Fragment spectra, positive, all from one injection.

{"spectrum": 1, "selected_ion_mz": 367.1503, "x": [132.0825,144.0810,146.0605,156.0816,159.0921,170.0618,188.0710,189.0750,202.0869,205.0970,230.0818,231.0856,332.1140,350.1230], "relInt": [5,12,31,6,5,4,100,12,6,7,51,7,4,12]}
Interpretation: [M+H]+ of C17H22N2O7; a weak lead is 1-beta-D-Glucopyranosyl-L-tryptophan, NC(Cc1cn(C2OC(CO)C(O)C(O)C2O)c2ccccc12)C(=O)O or something close to it. Observed at 32 s.
Ranked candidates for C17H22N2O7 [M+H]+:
- Tryptophan 2-C-mannoside, NC(Cc1c(C2OC(CO)C(O)C(O)C2O)[nH]c2ccccc12)C(=O)O: 29%
- 1-beta-D-Glucopyranosyl-L-tryptophan, NC(Cc1cn(C2OC(CO)C(O)C(O)C2O)c2ccccc12)C(=O)O: 9%
- NC(Cc1c[nH]c2ccccc12)C(=O)OC1C(O)OC(CO)C(O)C1O: 4%
- other: 58%

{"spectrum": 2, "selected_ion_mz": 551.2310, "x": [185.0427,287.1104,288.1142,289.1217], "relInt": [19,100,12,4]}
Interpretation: Tentative composition C22H40NaO14+. Observed at 138 s.

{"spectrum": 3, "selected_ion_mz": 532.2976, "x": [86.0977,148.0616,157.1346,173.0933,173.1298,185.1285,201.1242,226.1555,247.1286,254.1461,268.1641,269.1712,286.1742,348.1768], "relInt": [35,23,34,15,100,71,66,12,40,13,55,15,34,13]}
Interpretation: Tentative composition C23H42N5O9+. Observed at 145 s.
Ranked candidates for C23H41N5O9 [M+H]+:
- CCC(C)C(NC(=O)C(N)CO)C(=O)NC(C)(C)C(=O)NC(CC(C)C)C(=O)NC(CC(=O)O)C(=O)O: 7%
- CCC(C)C(N)C(=O)NC(C)C(=O)NC(C(=O)NC(C(=O)NC(CC(=O)O)C(=O)OC)C(C)C)C(C)O (in silico): 5%
- other: 88%

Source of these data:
Source given for the study: food metagenome
Acquired on: maXis
Preparation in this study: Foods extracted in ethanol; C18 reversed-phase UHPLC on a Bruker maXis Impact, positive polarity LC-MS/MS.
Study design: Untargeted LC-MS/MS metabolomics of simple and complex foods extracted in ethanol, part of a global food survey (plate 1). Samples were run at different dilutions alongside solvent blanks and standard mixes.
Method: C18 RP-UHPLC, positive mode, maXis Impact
Material: food
Dose: 10x dilution
Extract: ethanol
Title: FOOD Project - Plate 1
Tags: Global FoodOmics, plate_1, simple and complex
